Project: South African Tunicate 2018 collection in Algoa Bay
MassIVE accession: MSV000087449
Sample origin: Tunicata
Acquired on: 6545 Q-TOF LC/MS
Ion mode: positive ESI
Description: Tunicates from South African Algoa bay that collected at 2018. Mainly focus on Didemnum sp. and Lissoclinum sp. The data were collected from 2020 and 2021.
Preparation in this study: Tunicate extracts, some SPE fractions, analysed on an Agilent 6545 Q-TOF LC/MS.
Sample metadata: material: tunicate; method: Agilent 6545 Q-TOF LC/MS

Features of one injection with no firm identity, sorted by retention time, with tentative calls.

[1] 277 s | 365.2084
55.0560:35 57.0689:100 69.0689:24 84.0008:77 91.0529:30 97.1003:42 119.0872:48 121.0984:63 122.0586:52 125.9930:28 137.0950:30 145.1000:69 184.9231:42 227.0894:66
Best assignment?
Composition C22H30NaO3+; not identified further. Another ion of the same compound would help confirm this.

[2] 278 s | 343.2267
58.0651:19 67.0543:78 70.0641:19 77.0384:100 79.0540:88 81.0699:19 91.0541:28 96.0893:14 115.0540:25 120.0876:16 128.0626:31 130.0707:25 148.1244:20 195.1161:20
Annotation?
Low-mass fragments fit 115.0540 C9H7+, 91.0541 C7H7+, 81.0699 C6H9+, 79.0540 C6H7+, 77.0384 C6H5+, 67.0543 C5H7+, 58.0651 C3H8N+. Often a marker: 91.0541 (benzyl or tropylium); isomers are possible.

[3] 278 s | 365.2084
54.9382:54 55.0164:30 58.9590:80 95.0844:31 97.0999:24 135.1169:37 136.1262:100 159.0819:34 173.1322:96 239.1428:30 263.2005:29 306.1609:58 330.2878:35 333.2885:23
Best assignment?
Composition C22H30NaO3+; not identified further. Another ion of the same compound would help confirm this.

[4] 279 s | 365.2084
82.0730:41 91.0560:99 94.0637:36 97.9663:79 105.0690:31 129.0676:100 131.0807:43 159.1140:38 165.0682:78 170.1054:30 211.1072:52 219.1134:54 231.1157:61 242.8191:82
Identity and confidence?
Composition C22H30NaO3+; not identified further. Another ion of the same compound would help confirm this.

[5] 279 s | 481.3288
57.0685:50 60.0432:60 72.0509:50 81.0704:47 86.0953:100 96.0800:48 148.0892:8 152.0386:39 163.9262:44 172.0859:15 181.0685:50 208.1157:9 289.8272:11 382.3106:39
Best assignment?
Low-mass fragments fit 172.0859 C10H10N3+, 96.0800 C6H10N+, 81.0704 C6H9+.

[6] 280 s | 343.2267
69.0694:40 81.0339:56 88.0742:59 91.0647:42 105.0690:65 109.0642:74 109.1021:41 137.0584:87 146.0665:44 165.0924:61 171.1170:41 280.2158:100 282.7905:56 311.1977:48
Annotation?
Composition C22H31O3+; not identified further.

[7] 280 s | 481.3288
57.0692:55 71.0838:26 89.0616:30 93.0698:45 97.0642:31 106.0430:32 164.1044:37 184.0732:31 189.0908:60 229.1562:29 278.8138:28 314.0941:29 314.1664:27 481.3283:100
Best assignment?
Low-mass fragments fit 93.0698 C7H9+, 57.0692 C4H9+.

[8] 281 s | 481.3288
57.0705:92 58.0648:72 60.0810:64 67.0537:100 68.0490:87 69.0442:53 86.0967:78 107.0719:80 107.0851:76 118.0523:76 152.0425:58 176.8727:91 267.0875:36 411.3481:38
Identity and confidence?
Low-mass fragments fit 107.0851 C8H11+, 86.0967 C5H12N+, 69.0442 C3H5N2+, 68.0490 C4H6N+, 67.0537 C5H7+, 60.0810 C3H10N+, 58.0648 C3H8N+, 57.0705 C4H9+. Often a marker: 86.0967 (leucine or isoleucine immonium); isomers are possible.

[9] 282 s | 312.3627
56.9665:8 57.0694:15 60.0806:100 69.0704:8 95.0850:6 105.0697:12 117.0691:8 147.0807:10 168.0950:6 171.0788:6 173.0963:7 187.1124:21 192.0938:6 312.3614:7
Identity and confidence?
Best ion formula, uncertain: C21H46N+.
Possible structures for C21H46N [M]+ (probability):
trimethyl(octadecyl)azanium, CCCCCCCCCCCCCCCCCC[N+](C)(C)C 0.30
none of these 0.70
Peak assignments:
m/z 57.0694 C4H9+
m/z 60.0806 C3H10N+
m/z 69.0704 C5H9+
m/z 312.3614 precursor

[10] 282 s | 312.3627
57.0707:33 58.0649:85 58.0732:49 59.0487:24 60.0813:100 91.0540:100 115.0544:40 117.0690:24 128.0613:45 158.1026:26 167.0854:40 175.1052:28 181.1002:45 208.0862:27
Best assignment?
Best ion formula, uncertain: C21H46N+.

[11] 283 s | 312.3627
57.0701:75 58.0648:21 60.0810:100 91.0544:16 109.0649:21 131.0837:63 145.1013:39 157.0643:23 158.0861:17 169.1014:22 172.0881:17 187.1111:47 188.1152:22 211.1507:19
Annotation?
Best ion formula, uncertain: C21H46N+. Much of the strong signal is not assigned to this ion.

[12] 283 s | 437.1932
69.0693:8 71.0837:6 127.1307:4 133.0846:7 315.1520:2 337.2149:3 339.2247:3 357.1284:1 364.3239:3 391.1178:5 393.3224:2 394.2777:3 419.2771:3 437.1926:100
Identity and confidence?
Best ion formula, uncertain: C24H30NaO6+. This scan alone may not settle the call.

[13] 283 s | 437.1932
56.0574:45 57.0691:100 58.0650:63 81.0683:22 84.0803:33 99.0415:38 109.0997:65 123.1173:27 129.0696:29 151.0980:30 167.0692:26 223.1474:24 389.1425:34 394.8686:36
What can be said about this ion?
Low-mass fragments fit 129.0696 C10H9+, 123.1173 C9H15+, 84.0803 C5H10N+, 58.0650 C3H8N+, 57.0691 C4H9+. Often a marker: 84.0803 (lysine or pipecolate immonium); isomers are possible.

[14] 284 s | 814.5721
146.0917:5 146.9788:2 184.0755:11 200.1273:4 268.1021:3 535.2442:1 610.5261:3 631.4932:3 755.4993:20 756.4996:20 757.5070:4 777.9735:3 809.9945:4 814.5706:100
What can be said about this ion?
Likely formula C46H82NO7P ([M+Na]+, ion C46H82NNaO7P+). Likely class: Glycerophospholipids.
Peak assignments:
m/z 184.0755 C12H10NO+
m/z 200.1273 C10H18NO3+
m/z 610.5261 C35H74NNaO3P+
m/z 755.4993 C43H73NaO7P+ loss of C3H9N
m/z 814.5706 precursor

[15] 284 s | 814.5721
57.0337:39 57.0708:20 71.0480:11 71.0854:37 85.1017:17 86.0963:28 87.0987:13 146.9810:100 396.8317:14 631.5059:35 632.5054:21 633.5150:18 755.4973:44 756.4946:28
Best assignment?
Likely formula C46H82NO7P ([M+Na]+, ion C46H82NNaO7P+).
Peak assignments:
m/z 57.0337 C3H5O+
m/z 57.0708 C4H9+
m/z 71.0854 C5H11+
m/z 85.1017 C6H13+
m/z 86.0963 C5H12N+
m/z 146.9810 C2H5NaO4P+
m/z 755.4973 C43H73NaO7P+ loss of C3H9N
m/z 756.4946 C42H72NNaO7P+ loss of C4H10

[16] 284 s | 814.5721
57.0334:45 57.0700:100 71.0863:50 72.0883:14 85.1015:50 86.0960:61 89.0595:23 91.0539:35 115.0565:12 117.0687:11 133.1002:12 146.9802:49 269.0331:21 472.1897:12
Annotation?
A weak lead: PC O-38:6, C46H82NO7P, [M+Na]+.
Peak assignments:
m/z 57.0334 C3H5O+
m/z 57.0700 C4H9+
m/z 71.0863 C5H11+
m/z 85.1015 C6H13+
m/z 86.0960 C5H12N+
m/z 91.0539 C7H7+
m/z 133.1002 C10H13+

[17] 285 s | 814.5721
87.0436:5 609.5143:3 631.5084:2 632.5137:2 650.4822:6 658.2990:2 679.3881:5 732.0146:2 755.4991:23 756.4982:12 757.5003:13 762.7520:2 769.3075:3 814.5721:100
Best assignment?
Probably PC O-38:6, C46H82NO7P, as [M+Na]+.
Peak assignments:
m/z 87.0436 C4H7O2+
m/z 755.4991 C43H73NaO7P+ loss of C3H9N
m/z 757.5003 C42H73NNaO7P+•
m/z 814.5721 precursor

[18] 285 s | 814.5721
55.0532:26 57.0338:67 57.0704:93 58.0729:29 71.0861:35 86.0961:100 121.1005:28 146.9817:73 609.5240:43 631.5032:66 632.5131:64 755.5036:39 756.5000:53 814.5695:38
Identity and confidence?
Likely formula C46H82NO7P ([M+Na]+, ion C46H82NNaO7P+).
Peak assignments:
m/z 55.0532 C4H7+
m/z 57.0338 C3H5O+
m/z 57.0704 C4H9+
m/z 71.0861 C5H11+
m/z 86.0961 C5H12N+
m/z 121.1005 C9H13+
m/z 146.9817 C2H5NaO4P+
m/z 814.5695 precursor

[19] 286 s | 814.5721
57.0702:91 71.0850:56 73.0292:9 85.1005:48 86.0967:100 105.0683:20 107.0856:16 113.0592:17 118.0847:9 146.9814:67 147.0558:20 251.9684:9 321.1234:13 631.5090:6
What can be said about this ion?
A weak lead: PC O-38:6, C46H82NO7P, [M+Na]+.
Peak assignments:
m/z 57.0702 C4H9+
m/z 71.0850 C5H11+
m/z 73.0292 C3H5O2+
m/z 85.1005 C6H13+
m/z 86.0967 C5H12N+
m/z 107.0856 C8H11+
m/z 113.0592 C6H9O2+
m/z 146.9814 C2H5NaO4P+

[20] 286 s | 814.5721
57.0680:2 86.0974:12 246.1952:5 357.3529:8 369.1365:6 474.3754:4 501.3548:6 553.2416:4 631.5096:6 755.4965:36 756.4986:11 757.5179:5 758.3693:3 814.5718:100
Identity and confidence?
Probably PC O-38:6, C46H82NO7P, as [M+Na]+.
Peak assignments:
m/z 86.0974 C5H12N+
m/z 357.3529 C26H45+
m/z 631.5096 C43H67O3+
m/z 755.4965 C43H73NaO7P+ loss of C3H9N
m/z 814.5718 precursor

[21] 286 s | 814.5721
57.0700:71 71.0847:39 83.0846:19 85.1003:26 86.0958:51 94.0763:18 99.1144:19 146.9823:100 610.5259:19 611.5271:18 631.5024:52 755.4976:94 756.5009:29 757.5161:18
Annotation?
Likely formula C46H82NO7P ([M+Na]+, ion C46H82NNaO7P+). Likely class: Glycerophospholipids.
Peak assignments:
m/z 57.0700 C4H9+
m/z 71.0847 C5H11+
m/z 83.0846 C6H11+
m/z 85.1003 C6H13+
m/z 86.0958 C5H12N+
m/z 146.9823 C2H5NaO4P+
m/z 755.4976 C43H73NaO7P+ loss of C3H9N
m/z 757.5161 C43H75NaO7P+ loss of C3H7N

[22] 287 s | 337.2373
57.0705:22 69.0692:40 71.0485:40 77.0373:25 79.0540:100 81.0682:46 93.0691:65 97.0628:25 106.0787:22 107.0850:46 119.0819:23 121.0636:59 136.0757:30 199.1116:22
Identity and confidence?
Composition C20H33O4+; not identified further.

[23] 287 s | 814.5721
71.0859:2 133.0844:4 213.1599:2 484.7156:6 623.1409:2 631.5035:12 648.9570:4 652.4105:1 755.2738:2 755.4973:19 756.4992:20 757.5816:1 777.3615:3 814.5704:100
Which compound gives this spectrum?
Best ion formula, uncertain: C46H82NNaO7P+.

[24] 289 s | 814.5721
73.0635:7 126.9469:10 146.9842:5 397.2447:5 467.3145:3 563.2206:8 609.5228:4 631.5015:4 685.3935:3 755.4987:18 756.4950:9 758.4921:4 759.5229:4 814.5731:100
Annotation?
Likely formula C46H82NO7P ([M+Na]+, ion C46H82NNaO7P+).
Peak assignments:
m/z 146.9842 C4H4O4P+
m/z 755.4987 C43H73NaO7P+ loss of C3H9N
m/z 756.4950 C42H72NNaO7P+ loss of C4H10
m/z 814.5731 precursor

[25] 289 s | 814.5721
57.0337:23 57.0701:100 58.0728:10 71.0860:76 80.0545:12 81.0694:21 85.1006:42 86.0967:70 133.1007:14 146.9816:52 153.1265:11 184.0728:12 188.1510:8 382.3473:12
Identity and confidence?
A weak lead: PC O-38:6, C46H82NO7P, [M+Na]+.
Peak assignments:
m/z 57.0337 C3H5O+
m/z 57.0701 C4H9+
m/z 71.0860 C5H11+
m/z 81.0694 C6H9+
m/z 85.1006 C6H13+
m/z 86.0967 C5H12N+
m/z 133.1007 C10H13+
m/z 146.9816 C2H5NaO4P+
m/z 153.1265 C10H17O+
m/z 382.3473 C27H44N+

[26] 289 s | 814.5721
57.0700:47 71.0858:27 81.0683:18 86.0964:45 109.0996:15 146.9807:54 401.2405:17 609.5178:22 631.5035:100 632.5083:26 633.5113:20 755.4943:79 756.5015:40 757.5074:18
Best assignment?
Likely formula C46H82NO7P ([M+Na]+, ion C46H82NNaO7P+).
Peak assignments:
m/z 57.0700 C4H9+
m/z 71.0858 C5H11+
m/z 86.0964 C5H12N+
m/z 146.9807 C2H5NaO4P+
m/z 755.4943 C43H73NaO7P+ loss of C3H9N

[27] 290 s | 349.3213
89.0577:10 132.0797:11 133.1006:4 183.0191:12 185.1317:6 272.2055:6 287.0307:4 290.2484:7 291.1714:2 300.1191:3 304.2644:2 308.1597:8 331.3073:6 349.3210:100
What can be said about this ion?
Best ion formula, uncertain: C22H41N2O+. This scan alone may not settle the call.

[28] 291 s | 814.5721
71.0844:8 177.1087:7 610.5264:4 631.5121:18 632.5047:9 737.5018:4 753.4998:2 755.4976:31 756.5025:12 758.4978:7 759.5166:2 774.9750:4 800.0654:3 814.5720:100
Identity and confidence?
Likely formula C46H82NO7P ([M+Na]+, ion C46H82NNaO7P+).
Peak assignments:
m/z 610.5264 C35H74NNaO3P+
m/z 755.4976 C43H73NaO7P+ loss of C3H9N
m/z 814.5720 precursor

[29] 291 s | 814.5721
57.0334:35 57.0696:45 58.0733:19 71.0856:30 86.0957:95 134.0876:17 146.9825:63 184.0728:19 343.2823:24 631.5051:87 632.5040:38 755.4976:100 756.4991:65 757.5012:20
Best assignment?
Likely formula C46H82NO7P ([M+Na]+, ion C46H82NNaO7P+). Likely class: Glycerophospholipids.
Peak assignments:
m/z 57.0334 C3H5O+
m/z 57.0696 C4H9+
m/z 71.0856 C5H11+
m/z 86.0957 C5H12N+
m/z 146.9825 C2H5NaO4P+
m/z 343.2823 C20H39O4+
m/z 755.4976 C43H73NaO7P+ loss of C3H9N
